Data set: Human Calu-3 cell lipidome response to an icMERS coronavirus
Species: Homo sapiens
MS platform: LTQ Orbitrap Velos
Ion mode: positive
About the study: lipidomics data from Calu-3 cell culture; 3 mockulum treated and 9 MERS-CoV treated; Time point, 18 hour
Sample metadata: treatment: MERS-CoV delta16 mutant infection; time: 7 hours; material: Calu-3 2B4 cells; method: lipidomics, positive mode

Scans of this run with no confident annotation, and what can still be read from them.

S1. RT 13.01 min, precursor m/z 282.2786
m/z 282.280  100 = precursor / 247.243  33 = C18H31+ / 265.253  31 = C18H33O+ / 97.101  12 = C7H13+ / 149.133  11 = C11H17+ / 135.117  11 = C10H15+ / 114.091  10 = C6H12NO+ / 111.117  10 = C8H15+ / 128.107  8 = C7H14NO+ / 95.085  8 = C7H11+ / 109.101  7 = C8H13+ / 121.101  7 = C9H13+ / 163.149  7 / 142.123  6 = C8H16NO+ / 100.076  5 = C5H10NO+ / 156.139  5 = C9H18NO+ / 123.117  5 = C9H15+ / 170.154  5 = C10H20NO+ / 177.164  5 / 111.081  5 = C7H11O+ / 125.096  4 = C8H13O+ / 139.112  4 = C9H15O+ / 191.180  4 / 264.269  4 = C18H34N+ / 184.170  4 = C11H22NO+ / 212.201  4 = C13H26NO+ / 153.128  4 = C10H17O+ / 97.065  3 = C6H9O+ / 198.186  3 = C12H24NO+ / 137.133  3 = C10H17+ / 226.217  3 = C14H28NO+ / 107.086  3 = C8H11+ / 125.133  3 = C9H17+ / 151.148  3 = C11H19+ / 165.164  3 = C12H21+ / 167.143  3 = C11H19O+.
Annotation?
A weak lead: FA 18:1 amide, C18H35NO, [M+H]+.

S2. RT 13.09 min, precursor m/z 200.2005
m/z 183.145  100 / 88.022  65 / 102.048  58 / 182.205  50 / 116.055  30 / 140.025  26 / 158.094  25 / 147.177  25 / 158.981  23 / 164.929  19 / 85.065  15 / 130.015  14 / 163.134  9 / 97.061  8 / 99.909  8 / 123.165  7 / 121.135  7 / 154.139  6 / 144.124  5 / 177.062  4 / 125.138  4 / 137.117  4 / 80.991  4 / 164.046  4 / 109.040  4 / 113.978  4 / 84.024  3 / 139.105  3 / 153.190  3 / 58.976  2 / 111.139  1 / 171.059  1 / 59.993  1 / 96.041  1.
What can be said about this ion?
Best ion formula, uncertain: C12H26NO+. Some main peaks are unassigned, so the spectrum may be mixed.

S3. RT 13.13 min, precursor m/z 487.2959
m/z 375.172  100 = C21H28O4P+ / 319.110  18 = C17H20O4P+ / 431.235  16 = C25H36O4P+.
Annotation?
[M+H]+ of C29H43O4P; best candidate, uncertain: CC(C)(C)c1cc2c(c(C(C)(C)C)c1)OP(=O)(O)Oc1c(cc(C(C)(C)C)cc1C(C)(C)C)C2. Class: Organic phosphoric acids and derivatives.
Chance of each structure for C29H43O4P [M+H]+: CC(C)(C)c1cc2c(c(C(C)(C)C)c1)OP(=O)(O)Oc1c(cc(C(C)(C)C)cc1C(C)(C)C)C2: 53%; CC(C)(C)c1ccc2c(C(C)(C)C)c1Cc1c(C(C)(C)C)ccc(c1C(C)(C)C)OP(=O)(O)O2: 4%; COP1(=O)Oc2c(cc(C(C)(C)C)cc2C(C)(C)C)-c2cc(C(C)(C)C)cc(C(C)(C)C)c2O1: 4%; CC(C)(C)c1cc2c(c(C(C)(C)C)c1)Cc1c(cc(C(C)(C)C)cc1C(C)(C)C)OP(=O)(O)O2: 4%; something else: 35%

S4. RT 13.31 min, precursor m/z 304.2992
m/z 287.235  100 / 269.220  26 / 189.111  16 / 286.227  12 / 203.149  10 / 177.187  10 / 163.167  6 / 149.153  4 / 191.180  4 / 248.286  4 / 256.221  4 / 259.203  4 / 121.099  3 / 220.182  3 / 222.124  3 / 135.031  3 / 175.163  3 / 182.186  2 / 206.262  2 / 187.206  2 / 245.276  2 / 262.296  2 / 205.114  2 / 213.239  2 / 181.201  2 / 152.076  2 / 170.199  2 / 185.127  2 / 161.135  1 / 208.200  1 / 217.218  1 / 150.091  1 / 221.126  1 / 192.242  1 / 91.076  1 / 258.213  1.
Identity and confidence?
Best ion formula, uncertain: C21H38N+. A better scan would help confirm this. Some main peaks are unassigned, so the spectrum may be mixed.

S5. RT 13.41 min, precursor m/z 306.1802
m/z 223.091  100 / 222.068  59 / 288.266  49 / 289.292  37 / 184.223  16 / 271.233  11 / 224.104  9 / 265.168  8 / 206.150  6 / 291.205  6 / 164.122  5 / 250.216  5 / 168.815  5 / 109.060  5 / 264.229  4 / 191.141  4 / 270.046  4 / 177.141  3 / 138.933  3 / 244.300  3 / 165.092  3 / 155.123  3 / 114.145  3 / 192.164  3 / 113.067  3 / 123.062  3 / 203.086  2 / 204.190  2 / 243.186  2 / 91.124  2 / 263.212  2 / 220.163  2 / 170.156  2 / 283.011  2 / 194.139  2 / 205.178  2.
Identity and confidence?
Best ion formula, uncertain: C16H24N3O3+. A better scan would help confirm this.

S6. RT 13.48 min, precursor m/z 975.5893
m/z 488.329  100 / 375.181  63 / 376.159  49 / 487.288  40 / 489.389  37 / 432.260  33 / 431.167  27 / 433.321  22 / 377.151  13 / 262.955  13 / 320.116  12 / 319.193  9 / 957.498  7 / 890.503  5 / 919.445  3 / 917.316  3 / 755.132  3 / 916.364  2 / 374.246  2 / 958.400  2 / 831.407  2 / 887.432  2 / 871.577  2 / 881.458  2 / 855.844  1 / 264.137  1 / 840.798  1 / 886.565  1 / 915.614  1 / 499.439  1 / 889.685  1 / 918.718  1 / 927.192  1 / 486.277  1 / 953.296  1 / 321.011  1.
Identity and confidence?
Best ion formula, uncertain: C58H87O8P2+. What was isolated is the M+2 isotope of that ion.

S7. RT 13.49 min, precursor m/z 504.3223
m/z 375.172  100 = C21H28O4P+ / 431.234  68 = C25H36O4P+ / 487.298  20 = C29H44O4P+ / 319.109  6 = C17H20O4P+.
Which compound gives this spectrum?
Best ion formula, uncertain: C29H47NO4P+.
Chance of each structure for C29H43O4P [M+NH4]+: CC(C)(C)c1cc2c(c(C(C)(C)C)c1)OP(=O)(O)Oc1c(cc(C(C)(C)C)cc1C(C)(C)C)C2: 47%; something else: 53%

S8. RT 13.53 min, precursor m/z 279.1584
m/z 149.023  100 = C8H5O3+ / 261.221  27 / 109.101  14 = C8H13+ / 95.085  13 = C7H11+ / 127.112  10 = C8H15O+ / 135.117  10 = C10H15+ / 123.117  9 = C9H15+ / 121.101  9 = C9H13+ / 243.211  8 / 141.128  8 = C9H17O+ / 153.128  8 = C10H17O+ / 137.133  6 = C10H17+ / 147.117  5 = C11H15+ / 233.227  4 / 149.133  4 / 219.211  4 / 107.086  4 / 133.101  4 / 113.096  3 / 161.133  3 / 181.122  3 / 149.096  3 / 173.133  3 / 151.148  3 / 223.169  3 / 165.128  3 / 177.128  3 / 163.112  3 / 163.148  3 / 195.138  2 / 262.223  2 / 209.153  2 / 137.096  2 / 181.159  2 / 93.070  2 / 159.118  2.
What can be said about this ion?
C16H23O4+; most likely C16H22O4 as [M+H]+. No structure assigned. Class: Benzene and substituted derivatives. A better scan would help confirm this.
Chance of each structure for C16H22O4 [M+H]+: Dibutyl phthalate, CCCCOC(=O)c1ccccc1C(=O)OCCCC: 18%; Diisobutyl phthalate, CC(C)COC(=O)c1ccccc1C(=O)OCC(C)C: 10%; MEHP, CCCCC(CC)COC(=O)c1ccccc1C(=O)O: 5%; Octyl hydrogen phthalate, CCCCCCCCOC(=O)c1ccccc1C(=O)O: 4%; something else: 63%

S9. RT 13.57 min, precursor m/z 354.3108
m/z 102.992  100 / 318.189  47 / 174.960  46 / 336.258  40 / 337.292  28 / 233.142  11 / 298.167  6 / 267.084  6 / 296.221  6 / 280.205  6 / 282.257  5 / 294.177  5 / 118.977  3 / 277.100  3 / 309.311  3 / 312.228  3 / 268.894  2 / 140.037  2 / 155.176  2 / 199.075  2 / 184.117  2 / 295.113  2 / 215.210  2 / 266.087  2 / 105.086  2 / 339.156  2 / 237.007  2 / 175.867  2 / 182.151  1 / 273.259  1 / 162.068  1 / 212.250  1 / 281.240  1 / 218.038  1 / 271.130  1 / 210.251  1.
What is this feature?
Likely siloxane background ion. A better scan would help confirm this.

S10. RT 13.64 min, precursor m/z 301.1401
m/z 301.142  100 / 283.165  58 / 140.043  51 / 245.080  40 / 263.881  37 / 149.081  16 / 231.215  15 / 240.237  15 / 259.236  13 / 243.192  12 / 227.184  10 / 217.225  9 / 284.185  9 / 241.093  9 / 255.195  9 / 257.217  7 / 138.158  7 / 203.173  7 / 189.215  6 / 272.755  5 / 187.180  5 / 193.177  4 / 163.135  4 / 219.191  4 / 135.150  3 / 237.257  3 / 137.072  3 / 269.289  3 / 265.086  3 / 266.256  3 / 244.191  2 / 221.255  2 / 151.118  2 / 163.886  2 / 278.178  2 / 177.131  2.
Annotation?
Best ion formula, uncertain: C16H22NaO4+.

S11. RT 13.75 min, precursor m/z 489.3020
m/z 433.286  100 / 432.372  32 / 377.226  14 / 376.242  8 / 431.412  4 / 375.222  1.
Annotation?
Best ion formula, uncertain: C29H44O4P+. What was isolated is the M+2 isotope of that ion.

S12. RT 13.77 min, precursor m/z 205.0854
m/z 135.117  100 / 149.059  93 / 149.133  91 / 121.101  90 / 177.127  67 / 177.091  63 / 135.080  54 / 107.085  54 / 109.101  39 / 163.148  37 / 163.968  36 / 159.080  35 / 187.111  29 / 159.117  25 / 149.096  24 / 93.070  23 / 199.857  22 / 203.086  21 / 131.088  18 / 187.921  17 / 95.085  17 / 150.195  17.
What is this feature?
Best ion formula, uncertain: C12H13O3+.

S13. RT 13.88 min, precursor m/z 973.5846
m/z 487.237  100 = C24H41O6P2+ / 375.148  51 = C17H29O5P2+ / 431.210  44 = C21H37O5P2+ / 319.085  11 / 262.934  5 / 487.925  3 / 973.575  2 / 485.785  1.
Identity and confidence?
Best ion formula, uncertain: C58H87O8P2+. A better scan would help confirm this.
Chance of each structure for C29H43O4P [2M+H]+: CC(C)(C)c1cc2c(c(C(C)(C)C)c1)OP(=O)(O)Oc1c(cc(C(C)(C)C)cc1C(C)(C)C)C2: 30%; something else: 70%

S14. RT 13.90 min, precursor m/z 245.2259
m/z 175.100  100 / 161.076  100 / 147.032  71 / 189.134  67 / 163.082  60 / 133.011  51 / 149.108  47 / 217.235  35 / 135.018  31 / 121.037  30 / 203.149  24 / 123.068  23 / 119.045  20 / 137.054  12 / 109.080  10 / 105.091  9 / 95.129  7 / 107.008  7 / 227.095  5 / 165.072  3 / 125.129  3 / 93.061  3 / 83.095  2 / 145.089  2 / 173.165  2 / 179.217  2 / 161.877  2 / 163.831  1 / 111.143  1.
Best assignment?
Ion formula C18H29+; adduct and structure open. A better scan would help confirm this. Some main peaks are unassigned, so the spectrum may be mixed.

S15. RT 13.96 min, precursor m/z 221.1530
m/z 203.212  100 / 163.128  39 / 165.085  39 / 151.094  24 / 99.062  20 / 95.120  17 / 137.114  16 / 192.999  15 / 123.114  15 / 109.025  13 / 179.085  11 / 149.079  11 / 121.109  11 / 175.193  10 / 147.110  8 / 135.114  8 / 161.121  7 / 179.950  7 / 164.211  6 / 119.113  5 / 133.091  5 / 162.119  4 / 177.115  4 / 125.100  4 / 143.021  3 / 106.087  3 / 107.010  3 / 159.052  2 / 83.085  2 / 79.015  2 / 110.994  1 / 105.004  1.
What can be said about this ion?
Best ion formula, uncertain: C14H21O2+. A better scan would help confirm this. Some main peaks are unassigned, so the spectrum may be mixed.

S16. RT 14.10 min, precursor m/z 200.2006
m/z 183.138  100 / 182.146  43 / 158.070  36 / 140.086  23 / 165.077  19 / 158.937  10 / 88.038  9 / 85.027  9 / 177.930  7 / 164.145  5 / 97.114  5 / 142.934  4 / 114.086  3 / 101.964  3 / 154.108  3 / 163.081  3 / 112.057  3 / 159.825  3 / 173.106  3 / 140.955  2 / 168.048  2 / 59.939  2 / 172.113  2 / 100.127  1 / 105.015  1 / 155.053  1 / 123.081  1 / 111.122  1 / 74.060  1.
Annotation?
Best ion formula, uncertain: C12H26NO+. Some main peaks are unassigned, so the spectrum may be mixed.
